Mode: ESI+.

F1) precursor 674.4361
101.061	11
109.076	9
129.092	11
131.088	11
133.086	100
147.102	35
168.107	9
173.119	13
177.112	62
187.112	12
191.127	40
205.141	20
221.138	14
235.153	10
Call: By mass alone: 133.086 C6H13O3+, 109.076 C6H9N2+. Retention 439 s.

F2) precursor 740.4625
101.060	14	C5H9O2+
129.091	19	C7H13O2+
131.087	15
133.085	100	C6H13O3+
147.102	32	C7H15O3+
158.091	17
173.116	22	C9H17O3+
177.111	79	C8H17O4+
180.106	15
182.122	14
191.129	31
199.095	17
221.138	20	C10H21O5+
235.154	18	C11H23O5+
Call: Tentatively HO-PEG16-OH, OCCOCCOCCOCCOCCOCCOCCOCCOCCOCCOCCOCCOCCOCCOCCOCCO or a related isomer (C32H66O17, [M+NH4]+). Retention 436 s.
Possible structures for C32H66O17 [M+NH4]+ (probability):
  HO-PEG16-OH, OCCOCCOCCOCCOCCOCCOCCOCCOCCOCCOCCOCCOCCOCCOCCOCCO (0.43)
  other (0.57)

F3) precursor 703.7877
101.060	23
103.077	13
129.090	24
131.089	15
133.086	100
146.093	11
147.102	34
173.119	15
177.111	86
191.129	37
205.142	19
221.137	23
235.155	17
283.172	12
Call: By mass alone: 133.086 C6H13O3+, 101.060 C5H9O2+. Retention 439 s.

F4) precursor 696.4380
129.092	19	C7H13O2+
131.089	12
133.086	100	C6H13O3+
147.100	34	C7H15O3+
153.103	13
173.099	12
173.117	18	C9H17O3+
177.111	75	C8H17O4+
180.105	17
187.115	14
191.129	26	C12H17NO+•
199.092	16
202.120	14
235.155	25	C14H21NO2+•
Call: Ion formula probably C30H66NO16+. Retention 440 s.

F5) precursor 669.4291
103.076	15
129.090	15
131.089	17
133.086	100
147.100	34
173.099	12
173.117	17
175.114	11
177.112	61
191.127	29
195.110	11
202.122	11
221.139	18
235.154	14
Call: By mass alone: 173.117 C9H17O3+, 133.086 C6H13O3+, 103.076 C5H11O2+. Retention 432 s.

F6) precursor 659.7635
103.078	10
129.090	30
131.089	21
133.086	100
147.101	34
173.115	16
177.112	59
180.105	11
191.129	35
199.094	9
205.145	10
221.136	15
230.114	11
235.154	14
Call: By mass alone: 147.101 C7H15O3+, 133.086 C6H13O3+, 129.090 C7H13O2+. Retention 442 s.

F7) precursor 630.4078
101.060	12	C5H9O2+
103.077	21
129.091	28	C7H13O2+
133.087	100	C6H13O3+
147.104	19
161.117	11	C8H17O3+
173.116	21	C9H17O3+
177.112	81	C8H17O4+
191.128	22	C9H19O4+
199.094	11
205.145	16	C13H19NO+•
230.113	11
235.157	25	C14H21NO2+•
537.328	10	C26H49O11+
Call: Ion formula probably C29H60NO13+. This spectrum alone may not be enough to confirm it. Retention 443 s.

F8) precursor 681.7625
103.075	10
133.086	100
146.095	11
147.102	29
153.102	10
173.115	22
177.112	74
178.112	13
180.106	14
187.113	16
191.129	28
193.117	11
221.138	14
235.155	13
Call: By mass alone: 153.102 C8H13N2O+, 147.102 C7H15O3+, 146.095 C10H12N+, 133.086 C6H13O3+. Retention 441 s.

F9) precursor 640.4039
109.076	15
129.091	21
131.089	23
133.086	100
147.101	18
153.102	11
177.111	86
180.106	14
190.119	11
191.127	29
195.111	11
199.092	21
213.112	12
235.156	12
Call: By mass alone: 153.102 C8H13N2O+, 147.101 C7H15O3+, 133.086 C6H13O3+, 129.091 C7H13O2+, 109.076 C6H9N2+. Retention 439 s.

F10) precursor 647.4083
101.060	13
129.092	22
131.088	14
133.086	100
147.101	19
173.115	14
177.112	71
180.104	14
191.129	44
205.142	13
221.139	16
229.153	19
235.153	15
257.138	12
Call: By mass alone: 133.086 C6H13O3+. Retention 433 s.

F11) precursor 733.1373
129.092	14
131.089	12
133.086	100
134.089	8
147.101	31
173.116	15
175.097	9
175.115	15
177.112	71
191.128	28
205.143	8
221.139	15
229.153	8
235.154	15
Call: By mass alone: 147.101 C7H15O3+, 133.086 C6H13O3+. Retention 435 s.

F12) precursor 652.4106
101.060	12
103.076	12	C5H11O2+
129.090	14	C7H13O2+
131.090	12
133.086	100	C6H13O3+
147.101	23	C7H15O3+
153.101	22
173.116	22
177.113	66	C8H17O4+
191.127	30	C9H19O4+
199.094	15
231.139	12
235.154	18	C11H23O5+
244.128	26
Call: Tentatively HO-PEG14-OH, OCCOCCOCCOCCOCCOCCOCCOCCOCCOCCOCCOCCOCCOCCO or a related isomer (C28H58O15, [M+NH4]+). Retention 443 s.
Possible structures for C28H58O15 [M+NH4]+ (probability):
  HO-PEG14-OH, OCCOCCOCCOCCOCCOCCOCCOCCOCCOCCOCCOCCOCCOCCO (0.48)
  other (0.52)

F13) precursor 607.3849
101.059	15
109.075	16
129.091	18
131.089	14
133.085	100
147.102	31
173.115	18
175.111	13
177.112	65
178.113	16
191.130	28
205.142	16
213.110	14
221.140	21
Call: Ion formula probably C34H55O9+. This scan alone may not settle the call. Retention 442 s.

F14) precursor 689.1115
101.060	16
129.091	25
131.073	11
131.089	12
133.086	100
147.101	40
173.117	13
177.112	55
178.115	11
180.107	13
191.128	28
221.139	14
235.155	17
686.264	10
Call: By mass alone: 173.117 C9H17O3+, 147.101 C7H15O3+, 133.086 C6H13O3+, 129.091 C7H13O2+, 101.060 C5H9O2+. Retention 438 s.

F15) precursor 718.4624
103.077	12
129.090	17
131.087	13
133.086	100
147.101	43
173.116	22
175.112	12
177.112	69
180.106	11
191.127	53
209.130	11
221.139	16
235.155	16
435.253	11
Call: By mass alone: 147.101 C7H15O3+, 133.086 C6H13O3+. Retention 436 s.

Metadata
Instrument: maXis
Preparation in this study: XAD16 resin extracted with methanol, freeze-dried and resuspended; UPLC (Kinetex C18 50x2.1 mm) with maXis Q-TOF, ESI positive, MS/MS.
Sample: method: C18 reversed phase, maXis Q-TOF, ESI positive; run type: medium control; extract: methanol-water (4:1); medium: BHI with XAD16
Study: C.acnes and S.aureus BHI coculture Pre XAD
